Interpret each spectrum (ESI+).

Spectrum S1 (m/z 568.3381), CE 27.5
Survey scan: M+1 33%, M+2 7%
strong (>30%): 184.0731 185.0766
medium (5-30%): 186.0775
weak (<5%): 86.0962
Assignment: Probably LPC 22:6, C30H50NO7P, as [M+H]+. Eluted at 5.1 min.
Peaks: 86.0962 C5H12N+

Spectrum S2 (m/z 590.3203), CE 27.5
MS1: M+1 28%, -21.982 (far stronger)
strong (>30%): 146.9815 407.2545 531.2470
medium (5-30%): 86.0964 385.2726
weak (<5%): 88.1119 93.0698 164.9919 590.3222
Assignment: A weak lead: LPC 22:6, C30H50NO7P, [M+Na]+. Eluted at 4.9 min.
Peaks: 590.3222 C30H50NNaO7P+ precursor; 531.2470 C27H41NaO7P+; 385.2726 C25H37O3+; 146.9815 C2H5NaO4P+; 93.0698 C7H9+; 86.0964 C5H12N+

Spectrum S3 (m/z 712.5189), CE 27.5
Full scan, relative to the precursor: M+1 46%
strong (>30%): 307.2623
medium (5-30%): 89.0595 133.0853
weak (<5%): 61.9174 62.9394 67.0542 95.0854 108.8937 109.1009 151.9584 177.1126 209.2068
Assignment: Ion C36H74NO12+, likely [M+NH4]+ of C36H70O12; structure open. Eluted at 4.8 min.
Candidates for C36H70O12 [M+NH4]+, with the chance of each: 16% CCCCCCC(O)CC=CCCCCCCCC(=O)OCCOCCOCCOCCOCCOCCOCCOCCOCCO (in silico); 84% not listed
Peaks: 307.2623 C20H35O2+; 133.0853 C6H13O3+; 89.0595 C4H9O2+

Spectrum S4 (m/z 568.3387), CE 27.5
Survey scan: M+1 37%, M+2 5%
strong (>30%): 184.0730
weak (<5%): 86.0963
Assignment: Probably LPC 22:6, C30H50NO7P, as [M+H]+. Eluted at 4.9 min.
Peaks: 86.0963 C5H12N+

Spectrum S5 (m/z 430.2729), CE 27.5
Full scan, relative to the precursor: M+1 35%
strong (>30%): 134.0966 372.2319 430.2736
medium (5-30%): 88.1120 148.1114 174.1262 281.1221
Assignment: Ion formula probably C29H36NO2+. Eluted at 4.9 min.
Peaks: 430.2736 C29H36NO2+ precursor; 372.2319 C26H30NO+; 148.1114 C10H14N+; 134.0966 C9H12N+; 88.1120 C5H14N+

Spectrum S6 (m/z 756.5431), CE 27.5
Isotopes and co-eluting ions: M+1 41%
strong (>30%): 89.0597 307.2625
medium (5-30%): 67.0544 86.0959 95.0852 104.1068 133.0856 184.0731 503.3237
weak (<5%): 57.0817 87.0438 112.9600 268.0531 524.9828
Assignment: By mass alone: 133.0856 C6H13O3+, 104.1068 C5H14NO+, 95.0852 C7H11+, 89.0597 C4H9O2+, 86.0959 C5H12N+, 67.0544 C5H7+. Often a marker: 133.0856 (polyethylene glycol unit), 104.1068 (choline), 89.0597 (polyethylene glycol unit); isomers are possible. No confident formula. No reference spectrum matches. Eluted at 5.0 min.

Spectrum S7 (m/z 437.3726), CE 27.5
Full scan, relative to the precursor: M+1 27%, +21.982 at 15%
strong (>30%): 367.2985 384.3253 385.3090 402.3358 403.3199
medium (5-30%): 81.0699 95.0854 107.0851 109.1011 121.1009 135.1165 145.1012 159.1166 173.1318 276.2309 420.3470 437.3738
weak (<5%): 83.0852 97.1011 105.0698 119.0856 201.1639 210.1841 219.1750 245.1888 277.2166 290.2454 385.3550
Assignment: Precursor loses NH3 to 420.3470, H2O + NH3 to 402.3358. Formula candidates: C26H49N2O3+, score 0.85. Top candidate: [M+H]+ of C26H48N2O3. If C26H49N2O3+: assigned ions: 420.3470 C26H46NO3+, 402.3358 C26H44NO2+, 384.3253 C26H42NO+, 276.2309 C18H30NO+, 173.1318 C13H17+, 159.1166 C12H15+, 145.1012 C11H13+, 135.1165 C10H15+, 121.1009 C9H13+, 119.0856 C9H11+, 109.1011 C8H13+, 107.0851 C8H11+, 97.1011 C7H13+, 95.0854 C7H11+, 81.0699 C6H9+. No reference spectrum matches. Eluted at 4.9 min.

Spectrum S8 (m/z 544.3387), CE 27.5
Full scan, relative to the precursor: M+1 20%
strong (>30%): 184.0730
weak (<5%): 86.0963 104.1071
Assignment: A weak lead: LPC 20:4, C28H50NO7P, [M+H]+. Eluted at 5.1 min.

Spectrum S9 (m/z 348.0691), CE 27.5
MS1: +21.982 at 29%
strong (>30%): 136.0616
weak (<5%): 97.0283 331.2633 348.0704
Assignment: [M+H]+ of C10H14N5O7P; a weak lead is adenosine 5'-monophosphate, Nc1ncnc2c1ncn2C1OC(COP(=O)(O)O)C(O)C1O or something close to it. Eluted at 5.0 min.
Candidates for C10H14N5O7P [M+H]+, with the chance of each: 47% adenosine 5'-monophosphate, Nc1ncnc2c1ncn2C1OC(COP(=O)(O)O)C(O)C1O; 6% 2'-Adenylic acid, Nc1ncnc2c1ncn2C1OC(CO)C(O)C1OP(=O)(O)O; 4% Alpha-adenosine monophosphate, Nc1ncnc2ncn(C3OC(COP(=O)(O)O)C(O)C3O)c12; 4% 3'-AMP, Nc1ncnc2c1ncn2C1OC(CO)C(OP(=O)(O)O)C1O; 39% not listed
Peaks: 348.0704 C10H15N5O7P+ precursor; 136.0616 C5H6N5+; 97.0283 C5H5O2+

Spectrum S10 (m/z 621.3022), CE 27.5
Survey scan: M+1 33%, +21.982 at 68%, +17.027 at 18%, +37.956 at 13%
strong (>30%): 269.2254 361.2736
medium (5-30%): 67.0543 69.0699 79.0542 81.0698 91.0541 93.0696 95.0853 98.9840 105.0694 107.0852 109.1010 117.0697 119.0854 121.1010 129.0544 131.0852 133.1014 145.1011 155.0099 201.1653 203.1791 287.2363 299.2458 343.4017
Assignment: A weak lead: LPI 20:4, C29H49O12P, [M+H]+. Eluted at 4.9 min.
Peaks: 361.2736 C23H37O3+; 287.2363 C20H31O+; 269.2254 C20H29+; 203.1791 C15H23+; 155.0099 C3H8O5P+; 145.1011 C11H13+; 133.1014 C10H13+; 131.0852 C10H11+; 129.0544 C6H9O3+; 121.1010 C9H13+; 119.0854 C9H11+; 117.0697 C9H9+; 109.1010 C8H13+; 107.0852 C8H11+; 105.0694 C8H9+; 98.9840 H4O4P+; 95.0853 C7H11+; 93.0696 C7H9+; 91.0541 C7H7+; 81.0698 C6H9+; 79.0542 C6H7+; 69.0699 C5H9+; 67.0543 C5H7+

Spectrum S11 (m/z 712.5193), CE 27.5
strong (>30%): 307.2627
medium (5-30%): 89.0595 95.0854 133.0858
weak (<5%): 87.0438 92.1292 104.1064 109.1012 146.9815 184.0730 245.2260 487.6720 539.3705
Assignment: Ion C36H74NO12+, likely [M+NH4]+ of C36H70O12; structure open. Eluted at 5.1 min.
Candidates for C36H70O12 [M+NH4]+, with the chance of each: 16% CCCCCCC(O)CC=CCCCCCCCC(=O)OCCOCCOCCOCCOCCOCCOCCOCCOCCO (in silico); 84% not listed
Peaks: 307.2627 C20H35O2+; 133.0858 C6H13O3+; 95.0854 C7H11+; 89.0595 C4H9O2+

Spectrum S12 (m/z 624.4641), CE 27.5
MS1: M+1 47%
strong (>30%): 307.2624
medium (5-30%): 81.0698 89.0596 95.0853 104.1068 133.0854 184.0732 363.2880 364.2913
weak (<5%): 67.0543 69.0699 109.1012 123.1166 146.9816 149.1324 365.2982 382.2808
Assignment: By mass alone: 133.0854 C6H13O3+, 104.1068 C5H14NO+, 95.0853 C7H11+, 89.0596 C4H9O2+, 81.0698 C6H9+. No confident formula. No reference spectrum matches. Eluted at 5.0 min.

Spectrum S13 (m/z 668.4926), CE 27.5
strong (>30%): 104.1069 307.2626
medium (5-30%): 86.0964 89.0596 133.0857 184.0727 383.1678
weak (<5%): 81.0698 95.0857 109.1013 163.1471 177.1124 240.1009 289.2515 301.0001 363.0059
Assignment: Ion formula probably C34H70NO11+. Eluted at 5.1 min.
Peaks: 307.2626 C20H35O2+; 133.0857 C6H13O3+; 89.0596 C4H9O2+

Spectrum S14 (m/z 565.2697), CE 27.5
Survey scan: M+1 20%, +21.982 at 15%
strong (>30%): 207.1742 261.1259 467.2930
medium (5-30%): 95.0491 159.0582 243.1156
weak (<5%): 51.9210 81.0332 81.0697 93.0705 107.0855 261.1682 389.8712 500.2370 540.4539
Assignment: Precursor loses H3PO4 to 467.2930. By mass alone: 95.0491 C6H7O+. No confident formula. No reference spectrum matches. Eluted at 4.8 min.

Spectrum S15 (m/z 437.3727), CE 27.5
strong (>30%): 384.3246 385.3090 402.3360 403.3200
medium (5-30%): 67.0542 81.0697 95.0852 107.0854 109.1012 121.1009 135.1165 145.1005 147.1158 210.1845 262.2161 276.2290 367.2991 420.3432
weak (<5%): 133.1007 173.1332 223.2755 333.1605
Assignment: Precursor loses H2O + NH3 to 402.3360. Formula candidates: C26H49N2O3+, score 0.67. Top candidate: [M+H]+ of C26H48N2O3. If C26H49N2O3+: assigned ions: 402.3360 C26H44NO2+, 384.3246 C26H42NO+, 262.2161 C17H28NO+, 210.1845 C13H24NO+, 173.1332 C13H17+, 147.1158 C11H15+, 145.1005 C11H13+, 135.1165 C10H15+, 133.1007 C10H13+, 121.1009 C9H13+, 109.1012 C8H13+, 107.0854 C8H11+, 95.0852 C7H11+, 81.0697 C6H9+, 67.0542 C5H7+. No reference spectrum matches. Eluted at 5.1 min.

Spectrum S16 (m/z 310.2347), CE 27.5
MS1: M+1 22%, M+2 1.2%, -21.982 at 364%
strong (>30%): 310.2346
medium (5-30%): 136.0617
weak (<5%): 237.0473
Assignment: Composition C16H33NNaO3+; not identified further. This ion alone may not settle the call. Eluted at 4.9 min.

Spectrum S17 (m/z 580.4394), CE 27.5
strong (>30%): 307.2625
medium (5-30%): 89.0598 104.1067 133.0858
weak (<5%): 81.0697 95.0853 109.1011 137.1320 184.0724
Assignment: Ion C30H62NO9+, likely [M+NH4]+ of C30H58O9; structure open. Eluted at 5.1 min.
Candidates for C30H58O9 [M+NH4]+, with the chance of each: 14% CCCCCCC(O)CC=CCCCCCCCC(=O)OCCOCCOCCOCCOCCOCCO (in silico); 86% not listed
Peaks: 307.2625 C20H35O2+; 133.0858 C6H13O3+; 89.0598 C4H9O2+

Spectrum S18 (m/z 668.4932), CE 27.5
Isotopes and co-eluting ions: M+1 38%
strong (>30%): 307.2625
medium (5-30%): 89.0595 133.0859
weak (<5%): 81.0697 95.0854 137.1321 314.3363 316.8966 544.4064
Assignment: Ion C34H70NO11+, likely [M+NH4]+ of C34H66O11; structure open. Eluted at 4.9 min.
Candidates for C34H66O11 [M+NH4]+, with the chance of each: 12% CCCCCCC(O)CC=CCCCCCCCC(=O)OCCOCCOCCOCCOCCOCCOCCOCCO (in silico); 88% not listed
Peaks: 307.2625 C20H35O2+; 133.0859 C6H13O3+; 95.0854 C7H11+; 89.0595 C4H9O2+

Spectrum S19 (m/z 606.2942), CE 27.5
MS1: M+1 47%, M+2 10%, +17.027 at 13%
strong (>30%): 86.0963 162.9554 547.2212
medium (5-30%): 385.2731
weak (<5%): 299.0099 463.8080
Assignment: Probably LPC 22:6, C30H50NO7P, as [M+K]+. This ion alone may not settle the call. Eluted at 4.9 min.
Peaks: 547.2212 C27H41KO7P+; 385.2731 C25H37O3+; 162.9554 C2H5KO4P+; 86.0963 C5H12N+

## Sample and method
Instrument: Thermo Q Exactive Orbitrap
Run details: method: positive mode; run type: pooled QC; treatment: Control Diet; material: Heart; sample source: Heart
Project: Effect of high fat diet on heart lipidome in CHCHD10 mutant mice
